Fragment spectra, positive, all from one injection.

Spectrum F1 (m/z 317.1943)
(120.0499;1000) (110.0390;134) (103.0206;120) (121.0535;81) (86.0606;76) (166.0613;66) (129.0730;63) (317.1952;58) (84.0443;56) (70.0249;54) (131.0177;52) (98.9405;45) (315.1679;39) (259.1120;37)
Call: By mass alone: 86.0606 C4H8NO+, 84.0443 C4H6NO+. No confident formula. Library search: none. Retention time: 295 s.

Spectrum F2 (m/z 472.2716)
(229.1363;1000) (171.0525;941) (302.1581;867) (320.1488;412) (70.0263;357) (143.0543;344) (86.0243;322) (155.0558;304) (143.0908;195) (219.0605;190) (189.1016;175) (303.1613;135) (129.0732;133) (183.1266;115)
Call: By mass alone: 86.0243 C3H4NO2+. No confident formula. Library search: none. Retention time: 164 s.

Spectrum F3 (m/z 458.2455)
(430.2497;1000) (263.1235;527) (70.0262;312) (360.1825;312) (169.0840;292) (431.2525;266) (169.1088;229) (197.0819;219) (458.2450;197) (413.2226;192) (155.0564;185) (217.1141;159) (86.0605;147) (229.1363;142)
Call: Mass differences fit CO to 430.2497, CH3NO to 413.2226. By mass alone: 86.0605 C4H8NO+. No confident formula. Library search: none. Retention time: 168 s.

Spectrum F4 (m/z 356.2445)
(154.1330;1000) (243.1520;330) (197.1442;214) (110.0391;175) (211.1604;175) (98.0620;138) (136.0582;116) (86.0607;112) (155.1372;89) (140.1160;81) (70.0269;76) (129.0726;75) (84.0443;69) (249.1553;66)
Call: By mass alone: 86.0607 C4H8NO+, 84.0443 C4H6NO+. No confident formula. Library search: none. Retention time: 208 s.

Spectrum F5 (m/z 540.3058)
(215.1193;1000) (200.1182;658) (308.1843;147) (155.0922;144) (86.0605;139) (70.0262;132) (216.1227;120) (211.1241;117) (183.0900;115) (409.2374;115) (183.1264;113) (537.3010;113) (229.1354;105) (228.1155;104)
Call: By mass alone: 155.0922 C6H11N4O+, 86.0605 C4H8NO+. No confident formula. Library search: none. Retention time: 179 s.

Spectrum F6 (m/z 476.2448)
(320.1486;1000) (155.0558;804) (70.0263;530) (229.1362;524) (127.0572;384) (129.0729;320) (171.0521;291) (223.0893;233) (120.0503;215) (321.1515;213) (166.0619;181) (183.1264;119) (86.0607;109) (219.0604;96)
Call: By mass alone: 86.0607 C4H8NO+. No confident formula. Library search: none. Retention time: 166 s.

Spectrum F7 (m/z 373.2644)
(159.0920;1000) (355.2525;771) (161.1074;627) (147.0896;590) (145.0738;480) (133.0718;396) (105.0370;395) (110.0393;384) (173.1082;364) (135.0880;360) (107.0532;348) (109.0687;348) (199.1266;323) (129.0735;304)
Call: Mass differences fit H2O to 355.2525. By mass alone: 161.1074 C10H13N2+, 159.0920 C10H11N2+. Ranked ion formulas (unconfirmed): C18H37N4O2S+, score 0.09. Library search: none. Retention time: 245 s.

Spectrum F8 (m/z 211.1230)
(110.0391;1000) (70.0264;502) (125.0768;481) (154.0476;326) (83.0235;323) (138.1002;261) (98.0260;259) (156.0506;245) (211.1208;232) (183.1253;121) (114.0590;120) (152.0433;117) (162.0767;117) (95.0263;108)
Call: No confident formula. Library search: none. Retention time: 262 s.

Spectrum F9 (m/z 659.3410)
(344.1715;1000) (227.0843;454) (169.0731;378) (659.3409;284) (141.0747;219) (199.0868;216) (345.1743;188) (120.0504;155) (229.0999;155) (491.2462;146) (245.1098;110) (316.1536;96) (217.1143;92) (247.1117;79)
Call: Ion formula probably C32H47N6O9+. This spectrum alone may not be enough to confirm it. Retention time: 175 s.
Peak assignments: 169.0731 C8H11NO3+•; 199.0868 C12H11N2O+; 245.1098 C5H17N4O7+; 247.1117 C18H15O+; 316.1536 C18H22NO4+; 491.2462 C19H35N6O9+; 659.3409 C32H47N6O9+ (precursor)
Possible structures for C32H46N6O9 [M+H]+ (probability): CC(N)C(=O)N1CCCC1C(=O)NC(Cc1ccccc1)C(=O)N1CCCC1C(=O)NC(CCC(=O)O)C(=O)NC(C(=O)O)C(C)C (in silico), p=0.15; not listed, p=0.85

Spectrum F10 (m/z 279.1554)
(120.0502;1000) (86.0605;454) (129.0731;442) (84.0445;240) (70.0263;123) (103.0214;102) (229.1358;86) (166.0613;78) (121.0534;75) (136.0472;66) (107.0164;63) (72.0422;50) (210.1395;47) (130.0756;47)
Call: By mass alone: 86.0605 C4H8NO+, 84.0445 C4H6NO+. No confident formula. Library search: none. Retention time: 153 s.

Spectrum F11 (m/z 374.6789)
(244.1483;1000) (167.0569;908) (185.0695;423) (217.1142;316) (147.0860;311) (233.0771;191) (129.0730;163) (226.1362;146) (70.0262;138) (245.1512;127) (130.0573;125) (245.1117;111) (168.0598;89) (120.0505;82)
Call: No confident formula. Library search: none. Retention time: 154 s.

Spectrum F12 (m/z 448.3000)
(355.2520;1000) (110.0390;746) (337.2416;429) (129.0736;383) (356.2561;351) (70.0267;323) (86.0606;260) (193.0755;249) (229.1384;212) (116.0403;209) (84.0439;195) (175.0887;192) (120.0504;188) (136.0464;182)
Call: By mass alone: 86.0606 C4H8NO+, 84.0439 C4H6NO+. No confident formula. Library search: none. Retention time: 241 s.

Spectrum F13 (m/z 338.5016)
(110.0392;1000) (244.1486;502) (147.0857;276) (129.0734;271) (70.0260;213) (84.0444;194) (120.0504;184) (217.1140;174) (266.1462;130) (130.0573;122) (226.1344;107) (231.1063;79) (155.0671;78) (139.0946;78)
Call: By mass alone: 84.0444 C4H6NO+. No confident formula. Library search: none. Retention time: 267 s.

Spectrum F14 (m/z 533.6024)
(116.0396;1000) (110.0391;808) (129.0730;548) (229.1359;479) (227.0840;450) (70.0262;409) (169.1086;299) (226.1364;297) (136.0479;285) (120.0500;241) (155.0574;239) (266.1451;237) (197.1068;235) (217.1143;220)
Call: No confident formula. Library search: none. Retention time: 235 s.

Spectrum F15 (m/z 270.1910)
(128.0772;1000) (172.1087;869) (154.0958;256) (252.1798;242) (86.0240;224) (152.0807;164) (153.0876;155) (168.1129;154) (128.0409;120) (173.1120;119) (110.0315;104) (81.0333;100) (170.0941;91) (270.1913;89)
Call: Mass differences fit H2O to 252.1798. By mass alone: 168.1129 C8H14N3O+. No confident formula. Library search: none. Retention time: 245 s.

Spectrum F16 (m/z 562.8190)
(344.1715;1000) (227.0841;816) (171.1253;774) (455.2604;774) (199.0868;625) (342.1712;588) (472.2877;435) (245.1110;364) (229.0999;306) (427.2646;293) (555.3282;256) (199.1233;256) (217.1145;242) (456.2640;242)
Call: No confident formula. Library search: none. Retention time: 198 s.

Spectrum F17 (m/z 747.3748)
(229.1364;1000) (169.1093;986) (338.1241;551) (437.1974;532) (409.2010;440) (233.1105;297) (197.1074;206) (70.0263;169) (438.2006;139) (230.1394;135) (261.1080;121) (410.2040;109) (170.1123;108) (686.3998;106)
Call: Ranked ion formulas (unconfirmed): C35H59N2O13S+, score 0.11. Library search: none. Retention time: 211 s.

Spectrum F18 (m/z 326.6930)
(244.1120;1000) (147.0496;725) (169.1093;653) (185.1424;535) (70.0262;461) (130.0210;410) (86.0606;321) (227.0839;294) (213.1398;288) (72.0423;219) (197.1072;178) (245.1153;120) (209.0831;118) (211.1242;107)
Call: By mass alone: 86.0606 C4H8NO+. No confident formula. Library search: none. Retention time: 162 s.

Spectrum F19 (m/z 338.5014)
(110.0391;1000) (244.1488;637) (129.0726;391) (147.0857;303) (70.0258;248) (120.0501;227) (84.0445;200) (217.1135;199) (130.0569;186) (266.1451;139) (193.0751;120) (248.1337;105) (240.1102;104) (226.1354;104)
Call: By mass alone: 84.0445 C4H6NO+. No confident formula. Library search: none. Retention time: 226 s.

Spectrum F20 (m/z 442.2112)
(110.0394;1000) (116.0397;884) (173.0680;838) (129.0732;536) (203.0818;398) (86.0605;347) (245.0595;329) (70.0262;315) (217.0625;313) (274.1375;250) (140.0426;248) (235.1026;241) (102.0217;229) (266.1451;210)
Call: By mass alone: 86.0605 C4H8NO+. No confident formula. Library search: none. Retention time: 153 s.

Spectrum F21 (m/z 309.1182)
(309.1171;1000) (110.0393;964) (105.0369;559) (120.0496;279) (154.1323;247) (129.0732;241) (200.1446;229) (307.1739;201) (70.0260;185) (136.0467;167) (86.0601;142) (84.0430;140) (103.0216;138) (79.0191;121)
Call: By mass alone: 86.0601 C4H8NO+. No confident formula. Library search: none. Retention time: 249 s.

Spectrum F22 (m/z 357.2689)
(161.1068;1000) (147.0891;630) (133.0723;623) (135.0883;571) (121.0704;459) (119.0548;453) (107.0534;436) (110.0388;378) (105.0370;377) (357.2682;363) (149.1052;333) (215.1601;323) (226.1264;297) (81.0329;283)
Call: No confident formula. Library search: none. Retention time: 255 s.

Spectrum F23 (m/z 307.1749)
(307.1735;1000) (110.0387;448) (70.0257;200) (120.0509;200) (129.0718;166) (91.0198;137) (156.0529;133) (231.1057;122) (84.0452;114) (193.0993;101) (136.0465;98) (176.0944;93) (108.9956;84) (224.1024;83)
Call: By mass alone: 84.0452 C4H6NO+. No confident formula. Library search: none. Retention time: 244 s.

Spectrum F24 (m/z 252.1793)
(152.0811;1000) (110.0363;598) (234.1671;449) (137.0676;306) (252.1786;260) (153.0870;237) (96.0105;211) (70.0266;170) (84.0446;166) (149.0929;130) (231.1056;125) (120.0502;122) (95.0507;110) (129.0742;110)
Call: Mass differences fit H2O to 234.1671. By mass alone: 152.0811 C7H10N3O+. No confident formula. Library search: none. Retention time: 254 s.

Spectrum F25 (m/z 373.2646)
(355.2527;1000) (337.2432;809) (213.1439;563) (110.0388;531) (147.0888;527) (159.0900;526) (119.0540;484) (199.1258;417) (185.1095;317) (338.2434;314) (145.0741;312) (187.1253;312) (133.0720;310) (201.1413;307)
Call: Mass differences fit H2O to 355.2527, 2 H2O to 337.2432. No confident formula. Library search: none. Retention time: 281 s.

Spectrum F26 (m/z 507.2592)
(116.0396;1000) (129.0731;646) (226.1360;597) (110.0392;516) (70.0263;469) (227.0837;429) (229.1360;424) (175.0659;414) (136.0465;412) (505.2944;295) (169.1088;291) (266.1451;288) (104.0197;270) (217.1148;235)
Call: No confident formula. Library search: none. Retention time: 236 s.

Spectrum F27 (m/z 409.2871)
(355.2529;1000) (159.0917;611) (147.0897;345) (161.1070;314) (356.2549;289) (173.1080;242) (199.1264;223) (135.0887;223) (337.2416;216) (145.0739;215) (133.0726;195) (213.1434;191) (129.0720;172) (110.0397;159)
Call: By mass alone: 161.1070 C10H13N2+, 159.0917 C10H11N2+. No confident formula. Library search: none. Retention time: 245 s.

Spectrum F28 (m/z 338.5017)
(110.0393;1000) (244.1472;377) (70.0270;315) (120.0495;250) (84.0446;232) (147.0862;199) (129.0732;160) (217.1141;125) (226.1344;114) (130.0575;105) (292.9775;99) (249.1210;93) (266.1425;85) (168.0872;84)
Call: By mass alone: 84.0446 C4H6NO+. No confident formula. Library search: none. Retention time: 304 s.

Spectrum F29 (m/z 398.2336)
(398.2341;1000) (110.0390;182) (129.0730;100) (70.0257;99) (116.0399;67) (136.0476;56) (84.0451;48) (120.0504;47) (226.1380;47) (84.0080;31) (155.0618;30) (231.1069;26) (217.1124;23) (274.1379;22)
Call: Ion formula probably C24H32NO4+. A better scan would help confirm this. Retention time: 268 s.

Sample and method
Organism or sample type: Paenibacillus
Instrument: impact HD
Medium: BHI
Material: bacterial culture extract
Time: 48 h
Treatment: coffee extract
Title: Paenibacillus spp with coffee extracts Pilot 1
